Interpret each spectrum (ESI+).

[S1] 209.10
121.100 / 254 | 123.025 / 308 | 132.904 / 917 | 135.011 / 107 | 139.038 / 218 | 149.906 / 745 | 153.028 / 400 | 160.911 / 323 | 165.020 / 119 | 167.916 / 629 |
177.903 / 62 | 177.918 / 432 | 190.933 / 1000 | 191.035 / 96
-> Reads as inorganic or metal-containing ion. (p = 0.80). RT 642 s.

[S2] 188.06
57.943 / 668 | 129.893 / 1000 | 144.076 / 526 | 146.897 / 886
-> Reads as inorganic or metal-containing ion. This scan alone may not settle the call. (p = 0.78). RT 643 s.

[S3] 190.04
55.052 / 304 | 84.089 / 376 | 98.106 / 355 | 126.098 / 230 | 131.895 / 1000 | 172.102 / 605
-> Reads as inorganic or metal-containing ion. This scan alone may not settle the call. (p = 0.78). RT 643 s.

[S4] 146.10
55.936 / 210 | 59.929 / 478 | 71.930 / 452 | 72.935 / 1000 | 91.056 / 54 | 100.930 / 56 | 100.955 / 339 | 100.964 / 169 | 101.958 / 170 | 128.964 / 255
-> Reads as inorganic or metal-containing ion. (p = 0.80). RT 643 s.

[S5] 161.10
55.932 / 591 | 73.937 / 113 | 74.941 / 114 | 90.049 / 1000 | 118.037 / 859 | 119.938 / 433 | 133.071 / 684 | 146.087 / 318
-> Reads as inorganic or metal-containing ion. This scan alone may not settle the call. (p = 0.78). RT 644 s.

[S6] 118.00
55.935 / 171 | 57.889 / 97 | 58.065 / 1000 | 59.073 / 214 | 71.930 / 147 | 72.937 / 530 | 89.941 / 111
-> Reads as inorganic or metal-containing ion. (p = 0.80). RT 644 s.

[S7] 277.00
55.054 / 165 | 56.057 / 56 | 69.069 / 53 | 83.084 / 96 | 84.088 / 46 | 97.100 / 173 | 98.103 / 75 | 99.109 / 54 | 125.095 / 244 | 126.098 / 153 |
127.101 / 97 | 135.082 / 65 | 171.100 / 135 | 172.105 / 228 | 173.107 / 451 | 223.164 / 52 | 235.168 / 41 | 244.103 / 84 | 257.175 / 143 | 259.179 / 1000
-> Reads as inorganic or metal-containing ion. This scan alone may not settle the call. (p = 0.78). RT 644 s.

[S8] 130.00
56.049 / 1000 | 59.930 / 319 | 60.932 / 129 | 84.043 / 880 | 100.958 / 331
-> Reads as inorganic or metal-containing ion. This scan alone may not settle the call. (p = 0.78). RT 644 s.

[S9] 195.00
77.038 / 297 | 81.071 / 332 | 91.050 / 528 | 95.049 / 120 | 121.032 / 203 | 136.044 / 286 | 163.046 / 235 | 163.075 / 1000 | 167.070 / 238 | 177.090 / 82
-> No annotation. RT 644 s.

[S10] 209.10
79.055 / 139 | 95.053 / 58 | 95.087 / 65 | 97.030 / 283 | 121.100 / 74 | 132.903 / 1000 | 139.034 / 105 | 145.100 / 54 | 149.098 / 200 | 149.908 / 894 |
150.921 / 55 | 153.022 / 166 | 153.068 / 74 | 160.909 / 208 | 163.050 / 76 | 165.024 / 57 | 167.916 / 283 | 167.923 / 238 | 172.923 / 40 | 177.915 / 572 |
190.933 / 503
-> Reads as inorganic or metal-containing ion. (p = 0.80). RT 644 s.

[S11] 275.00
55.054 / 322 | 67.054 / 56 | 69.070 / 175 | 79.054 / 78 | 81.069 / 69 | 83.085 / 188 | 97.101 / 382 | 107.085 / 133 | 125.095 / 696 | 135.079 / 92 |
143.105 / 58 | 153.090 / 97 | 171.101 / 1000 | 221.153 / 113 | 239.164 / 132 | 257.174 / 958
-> Fragments with one fitting formula: 69.070 C5H9+, 67.054 C5H7+, 55.054 C4H7+. RT 645 s.

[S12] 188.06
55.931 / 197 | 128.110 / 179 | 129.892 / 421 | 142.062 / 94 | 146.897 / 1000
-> Reads as inorganic or metal-containing ion. (p = 0.80). RT 645 s.

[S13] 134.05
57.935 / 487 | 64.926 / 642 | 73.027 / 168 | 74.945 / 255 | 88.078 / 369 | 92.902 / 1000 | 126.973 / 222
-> Reads as inorganic or metal-containing ion. (p = 0.80). RT 646 s.

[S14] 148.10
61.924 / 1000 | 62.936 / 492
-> Reads as inorganic or metal-containing ion. This scan alone may not settle the call. (p = 0.78). RT 646 s.

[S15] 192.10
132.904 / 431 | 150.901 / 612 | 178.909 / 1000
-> Reads as inorganic or metal-containing ion. (p = 0.80). RT 646 s.

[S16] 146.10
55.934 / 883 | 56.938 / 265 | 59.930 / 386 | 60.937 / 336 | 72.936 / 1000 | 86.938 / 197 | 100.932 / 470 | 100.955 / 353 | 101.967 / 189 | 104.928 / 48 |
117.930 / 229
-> Reads as inorganic or metal-containing ion. (p = 0.80). RT 646 s.

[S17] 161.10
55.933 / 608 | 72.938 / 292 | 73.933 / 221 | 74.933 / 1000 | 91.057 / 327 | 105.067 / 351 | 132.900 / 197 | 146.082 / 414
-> Reads as inorganic or metal-containing ion. This scan alone may not settle the call. (p = 0.78). RT 646 s.

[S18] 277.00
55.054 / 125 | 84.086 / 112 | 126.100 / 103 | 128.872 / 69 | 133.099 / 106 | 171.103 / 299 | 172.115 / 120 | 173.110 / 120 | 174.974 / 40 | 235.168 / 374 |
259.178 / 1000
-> Reads as inorganic or metal-containing ion. This scan alone may not settle the call. (p = 0.78). RT 647 s.

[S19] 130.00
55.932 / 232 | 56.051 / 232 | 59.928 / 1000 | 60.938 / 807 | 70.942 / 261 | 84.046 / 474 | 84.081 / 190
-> Reads as inorganic or metal-containing ion. (p = 0.80). RT 647 s.

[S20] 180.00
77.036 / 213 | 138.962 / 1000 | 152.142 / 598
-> Reads as inorganic or metal-containing ion. This scan alone may not settle the call. (p = 0.78). RT 647 s.

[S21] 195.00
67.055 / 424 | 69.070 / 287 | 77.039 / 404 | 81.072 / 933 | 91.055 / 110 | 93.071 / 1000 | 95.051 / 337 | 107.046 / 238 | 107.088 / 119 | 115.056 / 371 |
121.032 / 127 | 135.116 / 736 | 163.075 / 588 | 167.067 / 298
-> Not annotated. RT 647 s.

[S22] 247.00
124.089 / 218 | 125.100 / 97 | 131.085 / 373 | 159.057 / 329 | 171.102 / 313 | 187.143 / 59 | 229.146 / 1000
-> Unassigned. RT 647 s.

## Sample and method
Species: Mus musculus
Mass spectrometer: ABI Sciex 5600 TripleTOF
Study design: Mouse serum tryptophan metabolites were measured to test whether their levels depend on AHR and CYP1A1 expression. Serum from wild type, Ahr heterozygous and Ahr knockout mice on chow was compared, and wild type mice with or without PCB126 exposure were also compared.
Sample: material: serum; treatment: none (chow diet); genotype: Ahr heterozygous (Ahr+/-); chromatography: Reversed phase; ACQUITY UPLC BEH C18 (100 x 2.1mm,1.7um)
Project: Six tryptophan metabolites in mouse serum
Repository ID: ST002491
